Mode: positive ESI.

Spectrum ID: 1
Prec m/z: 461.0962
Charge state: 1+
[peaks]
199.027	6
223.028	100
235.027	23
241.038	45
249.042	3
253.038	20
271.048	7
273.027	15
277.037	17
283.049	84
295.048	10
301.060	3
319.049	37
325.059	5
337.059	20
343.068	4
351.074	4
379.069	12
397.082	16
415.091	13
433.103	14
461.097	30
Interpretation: Reads as metal adduct ion. RT = 2.6 min

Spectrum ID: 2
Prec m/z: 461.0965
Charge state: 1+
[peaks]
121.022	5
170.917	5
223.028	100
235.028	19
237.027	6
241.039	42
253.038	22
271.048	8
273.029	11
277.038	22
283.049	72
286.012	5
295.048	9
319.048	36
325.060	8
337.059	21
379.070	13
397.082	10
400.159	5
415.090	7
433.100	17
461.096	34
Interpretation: Reads as metal adduct ion. RT = 2.6 min

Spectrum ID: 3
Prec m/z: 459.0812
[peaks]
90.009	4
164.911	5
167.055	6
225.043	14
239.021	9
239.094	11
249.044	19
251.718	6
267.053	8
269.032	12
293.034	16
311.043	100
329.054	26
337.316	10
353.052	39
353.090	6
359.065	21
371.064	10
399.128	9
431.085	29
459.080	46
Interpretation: Reads as metal adduct ion. RT = 2.6 min

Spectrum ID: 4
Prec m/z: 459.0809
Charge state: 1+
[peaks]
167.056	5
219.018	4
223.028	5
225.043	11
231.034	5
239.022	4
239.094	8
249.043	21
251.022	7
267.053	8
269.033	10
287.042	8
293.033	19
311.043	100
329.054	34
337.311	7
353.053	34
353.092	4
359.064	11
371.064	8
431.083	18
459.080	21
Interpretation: Reads as metal adduct ion. RT = 2.6 min

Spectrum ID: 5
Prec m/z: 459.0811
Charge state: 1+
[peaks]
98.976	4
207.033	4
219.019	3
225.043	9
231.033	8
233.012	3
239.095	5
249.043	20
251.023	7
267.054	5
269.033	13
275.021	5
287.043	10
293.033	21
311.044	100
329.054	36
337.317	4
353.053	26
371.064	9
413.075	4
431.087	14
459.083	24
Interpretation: Reads as metal adduct ion. RT = 2.7 min

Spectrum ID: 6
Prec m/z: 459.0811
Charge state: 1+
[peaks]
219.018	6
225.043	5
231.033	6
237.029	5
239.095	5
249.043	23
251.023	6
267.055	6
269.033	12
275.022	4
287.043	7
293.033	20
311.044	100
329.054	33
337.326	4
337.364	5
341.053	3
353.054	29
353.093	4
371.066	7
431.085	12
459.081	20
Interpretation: Reads as metal adduct ion. RT = 2.7 min

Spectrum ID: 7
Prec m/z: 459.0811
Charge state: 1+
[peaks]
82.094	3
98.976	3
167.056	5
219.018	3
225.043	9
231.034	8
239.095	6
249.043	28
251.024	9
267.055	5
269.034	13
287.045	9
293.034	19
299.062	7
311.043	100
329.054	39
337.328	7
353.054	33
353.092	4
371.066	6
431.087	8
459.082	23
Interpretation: Reads as metal adduct ion. RT = 2.7 min

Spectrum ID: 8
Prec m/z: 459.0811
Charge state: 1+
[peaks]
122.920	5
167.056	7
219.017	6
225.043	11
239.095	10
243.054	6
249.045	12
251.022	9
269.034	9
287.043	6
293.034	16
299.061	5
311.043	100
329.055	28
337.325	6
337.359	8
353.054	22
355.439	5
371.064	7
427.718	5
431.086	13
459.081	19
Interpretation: Reads as metal adduct ion. RT = 2.7 min

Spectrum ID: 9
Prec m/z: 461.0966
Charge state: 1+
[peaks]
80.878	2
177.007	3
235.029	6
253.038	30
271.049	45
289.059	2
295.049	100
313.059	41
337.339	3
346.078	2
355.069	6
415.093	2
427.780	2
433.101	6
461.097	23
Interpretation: Reads as metal adduct ion. RT = 3.0 min

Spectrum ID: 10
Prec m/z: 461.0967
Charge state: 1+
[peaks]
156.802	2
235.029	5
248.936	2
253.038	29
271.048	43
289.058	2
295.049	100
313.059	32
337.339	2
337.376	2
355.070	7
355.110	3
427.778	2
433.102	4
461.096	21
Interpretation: Reads as metal adduct ion. RT = 3.0 min

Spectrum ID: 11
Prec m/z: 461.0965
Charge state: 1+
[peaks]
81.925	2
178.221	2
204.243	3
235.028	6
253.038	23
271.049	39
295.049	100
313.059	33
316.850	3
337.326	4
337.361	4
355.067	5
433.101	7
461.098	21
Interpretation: Reads as metal adduct ion. RT = 3.0 min

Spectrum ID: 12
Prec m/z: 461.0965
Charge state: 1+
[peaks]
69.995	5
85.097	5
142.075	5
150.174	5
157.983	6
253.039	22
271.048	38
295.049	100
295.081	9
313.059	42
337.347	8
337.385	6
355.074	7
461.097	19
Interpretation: Reads as metal adduct ion. RT = 3.0 min

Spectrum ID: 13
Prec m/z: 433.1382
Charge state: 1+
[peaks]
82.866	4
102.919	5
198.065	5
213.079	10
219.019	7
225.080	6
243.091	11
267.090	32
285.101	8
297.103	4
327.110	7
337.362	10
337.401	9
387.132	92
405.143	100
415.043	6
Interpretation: Reads as metal adduct ion. RT = 3.1 min

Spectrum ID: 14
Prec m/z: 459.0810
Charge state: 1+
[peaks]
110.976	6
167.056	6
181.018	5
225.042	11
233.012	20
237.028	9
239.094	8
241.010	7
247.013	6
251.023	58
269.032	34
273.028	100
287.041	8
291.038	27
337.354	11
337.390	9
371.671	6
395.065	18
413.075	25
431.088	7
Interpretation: Formula candidates: C16H19N4O10S+, score 0.20. Precursor loses CH2O2 to 413.075, CH2O2 + H2O to 395.065. RT = 3.1 min

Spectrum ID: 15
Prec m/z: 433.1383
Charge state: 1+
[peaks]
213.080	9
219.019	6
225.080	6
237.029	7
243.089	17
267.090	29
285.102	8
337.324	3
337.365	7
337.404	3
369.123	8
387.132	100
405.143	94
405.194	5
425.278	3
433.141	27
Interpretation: Reads as metal adduct ion. RT = 3.1 min

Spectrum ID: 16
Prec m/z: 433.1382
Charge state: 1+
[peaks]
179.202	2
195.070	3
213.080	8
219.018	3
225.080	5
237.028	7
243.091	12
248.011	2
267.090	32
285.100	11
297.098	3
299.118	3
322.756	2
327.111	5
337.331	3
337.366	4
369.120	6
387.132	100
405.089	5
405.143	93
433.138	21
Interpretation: Reads as metal adduct ion. RT = 3.1 min

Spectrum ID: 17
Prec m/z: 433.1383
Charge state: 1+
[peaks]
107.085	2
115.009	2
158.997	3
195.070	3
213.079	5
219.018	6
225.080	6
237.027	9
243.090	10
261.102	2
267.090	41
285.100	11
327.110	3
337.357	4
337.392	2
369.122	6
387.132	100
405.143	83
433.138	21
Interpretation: Reads as metal adduct ion. RT = 3.1 min

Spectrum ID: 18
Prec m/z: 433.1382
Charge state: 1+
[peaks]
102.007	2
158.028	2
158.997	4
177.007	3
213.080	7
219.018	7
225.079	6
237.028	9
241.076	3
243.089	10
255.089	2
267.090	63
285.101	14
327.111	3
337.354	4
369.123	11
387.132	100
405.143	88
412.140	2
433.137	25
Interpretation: Reads as metal adduct ion. RT = 3.1 min

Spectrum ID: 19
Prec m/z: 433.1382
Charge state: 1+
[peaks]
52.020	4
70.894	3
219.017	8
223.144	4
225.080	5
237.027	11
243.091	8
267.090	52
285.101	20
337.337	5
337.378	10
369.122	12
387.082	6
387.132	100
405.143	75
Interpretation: Reads as metal adduct ion. RT = 3.1 min

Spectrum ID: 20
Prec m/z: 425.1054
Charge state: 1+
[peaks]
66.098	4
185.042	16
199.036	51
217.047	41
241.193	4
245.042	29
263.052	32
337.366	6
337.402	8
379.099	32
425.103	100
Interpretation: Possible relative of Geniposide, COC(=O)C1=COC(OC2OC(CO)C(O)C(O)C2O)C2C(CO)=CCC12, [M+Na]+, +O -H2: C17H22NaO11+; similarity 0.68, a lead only. Formula candidates: C17H22NaO11+, score 0.82. If right, neutral C17H22O11, [M+Na]+. If C17H22NaO11+: main product ions: 379.099 C16H20NaO9+, 263.052 C11H12NaO6+, 245.042 C11H10NaO5+, 217.047 C10H10NaO4+, 199.036 C10H8NaO3+, 185.042 C6H10NaO5+. Precursor loses C6H10O5 to 263.052, C6H12O6 to 245.042. RT = 3.3 min

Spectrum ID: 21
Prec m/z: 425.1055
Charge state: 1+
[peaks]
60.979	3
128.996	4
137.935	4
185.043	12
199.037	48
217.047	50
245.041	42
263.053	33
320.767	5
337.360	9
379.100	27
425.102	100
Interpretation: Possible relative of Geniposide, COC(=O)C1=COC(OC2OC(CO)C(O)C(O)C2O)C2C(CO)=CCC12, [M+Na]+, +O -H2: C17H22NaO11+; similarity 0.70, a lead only. Formula candidates: C17H22NaO11+, score 0.71. If right, neutral C17H22O11, [M+Na]+. If C17H22NaO11+: fragment formulas: 379.100 C16H20NaO9+, 263.053 C11H12NaO6+, 245.041 C11H10NaO5+, 217.047 C10H10NaO4+, 199.037 C10H8NaO3+, 185.043 C6H10NaO5+. Precursor loses CH2O2 to 379.100, C6H10O5 to 263.053, C6H12O6 to 245.041. RT = 3.4 min

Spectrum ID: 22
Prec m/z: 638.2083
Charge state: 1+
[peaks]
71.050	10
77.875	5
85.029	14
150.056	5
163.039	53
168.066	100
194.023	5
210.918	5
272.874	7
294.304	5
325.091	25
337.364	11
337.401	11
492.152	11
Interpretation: Likely formula C29H35NO15 ([M+H]+, ion C29H36NO15+). RT = 3.4 min.
Fragment ions: 71.050 = C4H7O+; 85.029 = C4H5O2+; 150.056 = C8H8NO2+; 163.039 = C9H7O3+; 168.066 = C8H10NO3+; 325.091 = C15H17O8+; 492.152 = C23H26NO11+ loss of C6H10O4

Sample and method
Organism: Rotheca myricoides
Instrument: Orbitrap Fusion
Material: leaf
Setting: botanical garden, adult live plants
Data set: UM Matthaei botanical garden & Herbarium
